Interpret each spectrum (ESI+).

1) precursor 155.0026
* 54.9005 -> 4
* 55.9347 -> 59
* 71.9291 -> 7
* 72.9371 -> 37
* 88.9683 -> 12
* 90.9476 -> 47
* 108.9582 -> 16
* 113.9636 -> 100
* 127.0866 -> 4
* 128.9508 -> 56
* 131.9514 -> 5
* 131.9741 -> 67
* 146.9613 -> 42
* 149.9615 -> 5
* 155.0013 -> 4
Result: Likely inorganic or metal-containing ion. Estimated probability 0.80. tR 1190 s.

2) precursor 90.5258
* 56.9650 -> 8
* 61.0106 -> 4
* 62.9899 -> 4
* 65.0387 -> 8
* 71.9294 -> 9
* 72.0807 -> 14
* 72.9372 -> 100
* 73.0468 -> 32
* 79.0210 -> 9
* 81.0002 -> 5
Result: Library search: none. No confident formula. tR 1195 s.

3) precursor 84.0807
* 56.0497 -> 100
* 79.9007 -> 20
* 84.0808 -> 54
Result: Composition C5H10N+; not identified further. This scan alone may not settle the call. Estimated probability 0.98. tR 1192 s.
Chance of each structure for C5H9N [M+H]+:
2-Methylbutyronitrile, CCC(C)C#N 0.04
1-methyl-1-azaspiro[2.2]pentane, CN1CC12CC2 0.04
N-ethylcyclopropen-1-amine, CCNC1=CC1 0.03
other 0.89
Peak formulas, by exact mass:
56.0497 C3H6N+ (C2H4 lost)
84.0808 precursor

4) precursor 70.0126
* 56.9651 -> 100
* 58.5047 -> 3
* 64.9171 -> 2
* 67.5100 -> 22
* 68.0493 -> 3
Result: Likely inorganic or metal-containing ion. This scan alone may not settle the call. Estimated probability 0.78. tR 1193 s.

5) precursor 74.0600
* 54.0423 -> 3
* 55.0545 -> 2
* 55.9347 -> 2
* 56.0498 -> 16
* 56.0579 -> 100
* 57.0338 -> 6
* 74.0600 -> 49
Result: C3H8NO+; most likely C3H7NO as [M+H]+. No structure assigned. tR 1189 s.

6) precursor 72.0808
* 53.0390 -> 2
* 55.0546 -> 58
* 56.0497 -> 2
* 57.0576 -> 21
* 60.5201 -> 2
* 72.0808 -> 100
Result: C4H10N+; most likely C4H9N as [M+H]+. No structure assigned. Estimated probability 0.92. tR 1193 s.
Chance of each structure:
Pyrrolidine, C1CCNC1 as [M+H]+ 0.25
1-amino-2-methylpropan-2-ol, CC(C)(O)CN as [M+H-H2O]+ 0.05
other 0.70
Peak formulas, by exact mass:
55.0546 C4H7+ (NH3 lost)
72.0808 precursor

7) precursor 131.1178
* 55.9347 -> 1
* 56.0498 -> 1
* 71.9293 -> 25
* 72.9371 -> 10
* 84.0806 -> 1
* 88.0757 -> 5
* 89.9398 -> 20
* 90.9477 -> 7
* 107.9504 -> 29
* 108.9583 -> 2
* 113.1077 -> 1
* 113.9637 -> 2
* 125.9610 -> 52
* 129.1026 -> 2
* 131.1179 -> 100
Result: Composition C6H15N2O+; not identified further. Much of the strong signal is not assigned to this ion. tR 1189 s.

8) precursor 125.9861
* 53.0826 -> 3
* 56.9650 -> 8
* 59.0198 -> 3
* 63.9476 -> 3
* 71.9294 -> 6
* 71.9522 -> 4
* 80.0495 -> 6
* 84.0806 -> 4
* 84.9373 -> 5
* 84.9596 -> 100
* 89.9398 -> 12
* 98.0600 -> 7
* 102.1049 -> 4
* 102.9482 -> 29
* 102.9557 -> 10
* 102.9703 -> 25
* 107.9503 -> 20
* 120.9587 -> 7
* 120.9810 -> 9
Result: Likely inorganic or metal-containing ion. Estimated probability 0.80. tR 1196 s.

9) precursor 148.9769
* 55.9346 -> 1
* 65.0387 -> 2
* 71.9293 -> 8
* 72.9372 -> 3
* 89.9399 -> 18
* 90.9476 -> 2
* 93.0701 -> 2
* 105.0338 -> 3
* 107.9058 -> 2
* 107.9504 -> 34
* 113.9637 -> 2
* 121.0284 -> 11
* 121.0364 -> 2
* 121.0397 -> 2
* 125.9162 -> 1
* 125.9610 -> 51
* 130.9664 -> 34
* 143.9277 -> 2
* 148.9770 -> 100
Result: Likely inorganic or metal-containing ion. Estimated probability 0.80. tR 1193 s.

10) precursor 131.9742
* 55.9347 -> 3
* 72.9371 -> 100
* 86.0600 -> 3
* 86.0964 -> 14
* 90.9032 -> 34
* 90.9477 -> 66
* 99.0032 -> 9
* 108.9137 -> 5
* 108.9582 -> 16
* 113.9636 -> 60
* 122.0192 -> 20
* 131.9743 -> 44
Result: Likely inorganic or metal-containing ion. Estimated probability 0.80. tR 1194 s.

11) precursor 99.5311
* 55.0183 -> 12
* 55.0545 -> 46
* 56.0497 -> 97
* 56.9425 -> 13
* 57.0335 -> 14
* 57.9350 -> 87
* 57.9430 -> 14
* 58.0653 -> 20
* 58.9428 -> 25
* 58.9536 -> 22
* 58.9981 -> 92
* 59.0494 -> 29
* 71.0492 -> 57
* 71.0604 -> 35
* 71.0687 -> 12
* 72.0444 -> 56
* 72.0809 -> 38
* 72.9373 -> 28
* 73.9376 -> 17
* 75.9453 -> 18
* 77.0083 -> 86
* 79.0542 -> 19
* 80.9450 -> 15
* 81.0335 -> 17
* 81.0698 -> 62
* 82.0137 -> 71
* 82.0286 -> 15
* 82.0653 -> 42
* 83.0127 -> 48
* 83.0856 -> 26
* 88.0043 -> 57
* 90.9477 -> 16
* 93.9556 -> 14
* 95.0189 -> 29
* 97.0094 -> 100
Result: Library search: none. No confident formula. tR 1188 s.

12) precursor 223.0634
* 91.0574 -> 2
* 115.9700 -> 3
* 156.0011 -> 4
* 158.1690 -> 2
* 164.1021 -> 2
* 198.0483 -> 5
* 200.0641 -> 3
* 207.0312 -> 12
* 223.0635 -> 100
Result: Likely siloxane background ion. Estimated probability 0.95. tR 1194 s.

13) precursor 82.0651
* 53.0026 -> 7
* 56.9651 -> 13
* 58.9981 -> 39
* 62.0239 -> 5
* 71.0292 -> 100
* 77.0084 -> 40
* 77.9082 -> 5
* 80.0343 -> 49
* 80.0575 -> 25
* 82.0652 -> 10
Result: Composition C5H8N+; not identified further. Another ion of the same compound would help confirm this. Much of the strong signal is not assigned to this ion. tR 1195 s.

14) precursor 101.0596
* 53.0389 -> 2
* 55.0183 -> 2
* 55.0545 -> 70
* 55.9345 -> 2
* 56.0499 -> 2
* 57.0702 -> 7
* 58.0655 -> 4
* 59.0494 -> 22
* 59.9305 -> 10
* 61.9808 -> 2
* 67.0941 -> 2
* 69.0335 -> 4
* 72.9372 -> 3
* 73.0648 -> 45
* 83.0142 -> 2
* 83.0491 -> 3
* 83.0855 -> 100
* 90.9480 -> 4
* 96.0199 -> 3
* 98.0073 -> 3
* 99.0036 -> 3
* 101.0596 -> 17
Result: C5H9O2+; most likely C5H8O2 as [M+H]+. No structure assigned. Estimated probability 0.99. tR 1189 s.
Chance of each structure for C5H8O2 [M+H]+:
Methyl methacrylate, C=C(C)C(=O)OC 0.20
Tiglic acid, CC=C(C)C(=O)O 0.05
other 0.75
Peak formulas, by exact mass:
55.0545 C4H7+ (CH2O2 lost)
57.0702 C4H9+ (CO2 lost)
59.0494 C3H7O+ (C2H2O lost)
69.0335 C4H5O+ (CH4O lost)
73.0648 C4H9O+ (CO lost)
101.0596 precursor

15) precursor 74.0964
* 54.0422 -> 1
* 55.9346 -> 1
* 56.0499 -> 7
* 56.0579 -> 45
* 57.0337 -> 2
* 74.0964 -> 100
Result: Composition C4H12N+; not identified further. tR 1189 s.

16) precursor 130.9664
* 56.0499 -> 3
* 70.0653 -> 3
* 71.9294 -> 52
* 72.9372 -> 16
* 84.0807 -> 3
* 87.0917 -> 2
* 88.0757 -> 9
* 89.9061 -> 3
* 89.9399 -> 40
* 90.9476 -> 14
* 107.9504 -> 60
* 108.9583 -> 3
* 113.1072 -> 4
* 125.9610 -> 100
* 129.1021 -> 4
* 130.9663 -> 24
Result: Likely inorganic or metal-containing ion. Estimated probability 0.80. tR 1195 s.

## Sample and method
Organism: Homo sapiens
Method: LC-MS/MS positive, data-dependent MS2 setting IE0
Material: serum
Dataset: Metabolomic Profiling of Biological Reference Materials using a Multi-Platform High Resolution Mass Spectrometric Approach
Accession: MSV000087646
